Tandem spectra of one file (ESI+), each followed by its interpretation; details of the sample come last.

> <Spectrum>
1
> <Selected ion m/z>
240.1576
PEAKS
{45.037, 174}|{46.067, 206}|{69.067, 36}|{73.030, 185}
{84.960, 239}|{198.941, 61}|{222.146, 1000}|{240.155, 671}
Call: Precursor loses H2O to 222.146. Formula candidates: C13H22NO3+ (score 0.87, explains 58%). Top candidate: [M+H]+ of C13H21NO3. Assuming C13H22NO3+: main product ions: 222.146 C13H20NO2+, 73.030 C3H5O2+, 46.067 C2H8N+. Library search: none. Retention 246 s.

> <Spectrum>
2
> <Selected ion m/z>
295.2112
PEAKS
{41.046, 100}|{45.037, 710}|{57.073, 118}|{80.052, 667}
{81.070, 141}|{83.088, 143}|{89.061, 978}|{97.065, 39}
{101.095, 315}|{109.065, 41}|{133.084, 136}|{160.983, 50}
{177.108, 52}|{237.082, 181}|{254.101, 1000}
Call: Composition C14H31O6+; not identified further. A better scan would help confirm this. Much of the strong signal is not assigned to this ion. Retention 231 s.

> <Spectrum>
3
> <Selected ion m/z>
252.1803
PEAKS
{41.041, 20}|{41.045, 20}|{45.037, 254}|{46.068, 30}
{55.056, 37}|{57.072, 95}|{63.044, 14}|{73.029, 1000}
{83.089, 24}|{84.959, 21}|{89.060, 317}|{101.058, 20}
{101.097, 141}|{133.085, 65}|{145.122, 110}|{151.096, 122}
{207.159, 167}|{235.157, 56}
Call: [M+NH4]+ of C11H22O5; a weak lead is 2-[2-(2-butoxyethoxy)ethoxy]ethyl formate, CCCCOCCOCCOCCOC=O or something close to it. Class: Carboxylic acids and derivatives. (p = 0.52). Retention 248 s.
Assigned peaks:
  207.159 = C10H23O4+ loss of CH3NO
  151.096 = C6H15O4+
  145.122 = C8H17O2+
  133.085 = C6H13O3+
  101.097 = C6H13O+
  89.060 = C4H9O2+
  73.029 = C3H5O2+
Structure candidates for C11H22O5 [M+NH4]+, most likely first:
  2-[2-(2-butoxyethoxy)ethoxy]ethyl formate, CCCCOCCOCCOCCOC=O: 0.42
  not listed: 0.58

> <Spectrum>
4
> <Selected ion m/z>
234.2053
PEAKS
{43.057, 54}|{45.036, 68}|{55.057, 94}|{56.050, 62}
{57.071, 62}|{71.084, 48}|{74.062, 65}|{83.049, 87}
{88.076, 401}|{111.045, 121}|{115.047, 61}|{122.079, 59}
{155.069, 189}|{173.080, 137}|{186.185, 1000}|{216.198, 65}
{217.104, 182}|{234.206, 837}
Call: Ion C12H28NO3+, likely [M+H]+ of C12H27NO3; structure open. (p = 0.88). Retention 236 s.
Assigned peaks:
  234.206 = C12H28NO3+ (precursor)
  216.198 = C12H26NO2+ loss of H2O
  186.185 = C11H24NO+ loss of CH4O2
  88.076 = C4H10NO+
  83.049 = C5H7O+
  71.084 = C5H11+
  57.071 = C4H9+
  56.050 = C3H6N+
Structure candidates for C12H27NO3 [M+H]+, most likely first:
  N,N-bis(2-hydroxyethyl)octan-1-amine oxide, CCCCCCCC[N+]([O-])(CCO)CCO: 0.48
  not listed: 0.52

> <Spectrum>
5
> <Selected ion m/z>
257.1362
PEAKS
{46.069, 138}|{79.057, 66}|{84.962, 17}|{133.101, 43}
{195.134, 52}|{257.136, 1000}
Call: Composition C11H22NaO5+; not identified further. This ion alone may not settle the call. Retention 252 s.

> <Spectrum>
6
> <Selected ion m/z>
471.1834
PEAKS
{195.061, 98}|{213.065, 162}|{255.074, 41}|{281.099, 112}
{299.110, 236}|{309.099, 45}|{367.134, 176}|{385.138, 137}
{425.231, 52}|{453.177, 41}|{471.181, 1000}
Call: [M+Na]+ of C20H32O11, probably CC(O)CC(=O)OC(C)CC(=O)OC(C)CC(=O)OC(C)CC(=O)OC(C)CC(=O)O. Class: Carboxylic acids and derivatives. A better scan would help confirm this. (p = 0.73). Retention 255 s.
Assigned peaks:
  471.181 = C20H32NaO11+ (precursor)
  453.177 = C20H30NaO10+ loss of H2O
  367.134 = C16H24NaO8+
  255.074 = C8H15O9+
  195.061 = C8H12NaO4+
Structure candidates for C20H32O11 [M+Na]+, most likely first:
  CC(O)CC(=O)OC(C)CC(=O)OC(C)CC(=O)OC(C)CC(=O)OC(C)CC(=O)O: 0.73
  not listed: 0.27

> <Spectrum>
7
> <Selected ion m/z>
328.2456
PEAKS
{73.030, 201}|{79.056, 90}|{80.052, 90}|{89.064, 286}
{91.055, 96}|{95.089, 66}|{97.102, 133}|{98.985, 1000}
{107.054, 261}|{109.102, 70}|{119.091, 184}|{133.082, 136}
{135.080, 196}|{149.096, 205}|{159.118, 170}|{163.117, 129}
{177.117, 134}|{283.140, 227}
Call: By mass alone: 109.102 C8H13+, 97.102 C7H13+, 91.055 C7H7+, 79.056 C6H7+, 73.030 C3H5O2+. Formula: undetermined. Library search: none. Retention 230 s.

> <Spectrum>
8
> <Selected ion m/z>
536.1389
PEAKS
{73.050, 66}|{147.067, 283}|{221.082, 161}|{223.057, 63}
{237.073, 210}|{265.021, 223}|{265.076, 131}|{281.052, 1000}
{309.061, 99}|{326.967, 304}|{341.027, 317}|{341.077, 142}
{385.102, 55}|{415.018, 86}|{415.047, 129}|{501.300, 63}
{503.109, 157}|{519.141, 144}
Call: Reads as siloxane background ion. (p = 0.95). Retention 243 s.

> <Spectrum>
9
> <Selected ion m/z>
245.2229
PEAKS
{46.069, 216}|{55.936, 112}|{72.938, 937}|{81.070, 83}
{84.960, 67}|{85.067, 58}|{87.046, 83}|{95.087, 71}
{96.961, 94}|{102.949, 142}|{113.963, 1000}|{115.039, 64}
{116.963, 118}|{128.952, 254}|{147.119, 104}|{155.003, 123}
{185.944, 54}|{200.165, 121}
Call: Precursor loses C2H7N to 200.165. By mass alone: 95.087 C7H11+, 81.070 C6H9+. Formula: undetermined. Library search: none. Retention 238 s.

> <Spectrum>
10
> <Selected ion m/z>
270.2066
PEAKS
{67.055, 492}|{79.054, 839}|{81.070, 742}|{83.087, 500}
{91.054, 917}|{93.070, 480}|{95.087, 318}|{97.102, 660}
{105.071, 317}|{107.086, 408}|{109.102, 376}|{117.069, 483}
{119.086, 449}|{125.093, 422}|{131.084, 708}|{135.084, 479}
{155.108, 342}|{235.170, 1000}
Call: Composition C15H28NO3+; not identified further. A better scan would help confirm this. (p = 0.97). Retention 239 s.
Assigned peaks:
  235.170 = C15H23O2+ loss of H2O + NH3
  155.108 = C9H15O2+
  131.084 = C10H11+
  119.086 = C9H11+
  117.069 = C9H9+
  109.102 = C8H13+
  107.086 = C8H11+
  105.071 = C8H9+
  97.102 = C7H13+
  95.087 = C7H11+
  93.070 = C7H9+
  91.054 = C7H7+
  81.070 = C6H9+
  79.054 = C6H7+
  67.055 = C5H7+

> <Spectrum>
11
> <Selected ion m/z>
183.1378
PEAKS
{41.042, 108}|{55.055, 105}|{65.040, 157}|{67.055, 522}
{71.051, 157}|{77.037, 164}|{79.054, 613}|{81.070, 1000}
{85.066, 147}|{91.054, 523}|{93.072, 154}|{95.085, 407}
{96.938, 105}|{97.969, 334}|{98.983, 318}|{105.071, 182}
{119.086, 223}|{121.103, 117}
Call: Ion C11H19O2+, likely [M+H]+ of C11H18O2; structure open. (p = 0.86). Retention 240 s.
Assigned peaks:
  121.103 = C9H13+ loss of C2H6O2
  119.086 = C9H11+ loss of C2H8O2
  105.071 = C8H9+ loss of C3H10O2
  95.085 = C7H11+ loss of C4H8O2
  91.054 = C7H7+ loss of C4H12O2
  85.066 = C5H9O+ loss of C6H10O
  81.070 = C6H9+
  79.054 = C6H7+
  67.055 = C5H7+
  65.040 = C5H5+
  55.055 = C4H7+

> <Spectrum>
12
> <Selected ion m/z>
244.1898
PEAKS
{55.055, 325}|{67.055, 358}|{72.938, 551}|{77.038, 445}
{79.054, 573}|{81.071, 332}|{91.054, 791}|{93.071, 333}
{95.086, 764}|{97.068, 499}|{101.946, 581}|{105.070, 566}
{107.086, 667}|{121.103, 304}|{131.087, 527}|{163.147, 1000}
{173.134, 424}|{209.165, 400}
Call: Tentative composition C13H26NO3+. (p = 0.84). Retention 240 s.
Assigned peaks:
  173.134 = C13H17+ loss of H9NO3
  163.147 = C12H19+ loss of CH7NO3
  131.087 = C10H11+
  121.103 = C9H13+
  107.086 = C8H11+
  105.070 = C8H9+
  95.086 = C7H11+
  93.071 = C7H9+
  91.054 = C7H7+
  81.071 = C6H9+
  79.054 = C6H7+
  77.038 = C6H5+
  67.055 = C5H7+
  55.055 = C4H7+

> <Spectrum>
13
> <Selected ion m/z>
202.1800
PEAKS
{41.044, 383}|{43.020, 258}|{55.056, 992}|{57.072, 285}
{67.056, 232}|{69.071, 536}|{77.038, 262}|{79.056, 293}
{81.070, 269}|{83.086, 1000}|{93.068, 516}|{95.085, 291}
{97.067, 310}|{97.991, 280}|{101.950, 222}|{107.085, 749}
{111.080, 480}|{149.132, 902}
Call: Ion C11H24NO2+, likely [M+H]+ of C11H23NO2; structure open. A better scan would help confirm this. (p = 0.79). Retention 236 s.
Assigned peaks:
  149.132 = C11H17+ loss of 2 H2O + NH3
  111.080 = C7H11O+ loss of C4H13NO
  107.085 = C8H11+ loss of C3H13NO2
  95.085 = C7H11+
  83.086 = C6H11+
  81.070 = C6H9+
  77.038 = C6H5+
  69.071 = C5H9+
  67.056 = C5H7+
Structure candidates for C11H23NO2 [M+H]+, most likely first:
  11-aminoundecanoicacid, NCCCCCCCCCCC(=O)O: 0.23
  3-hydroxyundecanamide, CCCCCCCCC(O)CC(N)=O: 0.04
  not listed: 0.73

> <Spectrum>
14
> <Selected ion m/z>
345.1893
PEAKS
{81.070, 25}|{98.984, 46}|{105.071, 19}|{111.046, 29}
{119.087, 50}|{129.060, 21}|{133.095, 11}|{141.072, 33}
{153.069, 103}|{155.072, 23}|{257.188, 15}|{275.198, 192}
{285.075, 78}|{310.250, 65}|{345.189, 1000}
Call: Composition C15H30NaO7+; not identified further. This ion alone may not settle the call. Retention 254 s.

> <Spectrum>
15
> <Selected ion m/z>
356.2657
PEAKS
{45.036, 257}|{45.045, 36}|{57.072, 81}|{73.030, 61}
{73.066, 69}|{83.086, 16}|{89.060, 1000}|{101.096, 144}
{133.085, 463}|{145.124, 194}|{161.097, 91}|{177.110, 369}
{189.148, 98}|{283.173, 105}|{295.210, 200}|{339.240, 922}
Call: [M+NH4]+ of C16H34O7; best candidate, uncertain: CCCCOCCOCCOCCOCCOCCOCCO. Class: Organooxygen compounds. (p = 0.64). Retention 233 s.
Assigned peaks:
  339.240 = C16H35O7+ loss of NH3
  295.210 = C14H31O6+ loss of C2H7NO
  283.173 = C12H27O7+ loss of C4H11N
  189.148 = C10H21O3+
  161.097 = C11H13O+
  133.085 = C6H13O3+
  101.096 = C6H13O+
  89.060 = C4H9O2+
  73.066 = C4H9O+
Structure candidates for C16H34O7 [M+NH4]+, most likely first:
  CCCCOCCOCCOCCOCCOCCOCCO: 0.64
  not listed: 0.36

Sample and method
Source given for the study: unidentified soil organisms
Instrument: TripleTOF 5600
Sample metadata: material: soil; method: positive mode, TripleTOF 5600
Study: Nitrogen deposition soil samples
Keywords: untargeted soil metabolomics
MassIVE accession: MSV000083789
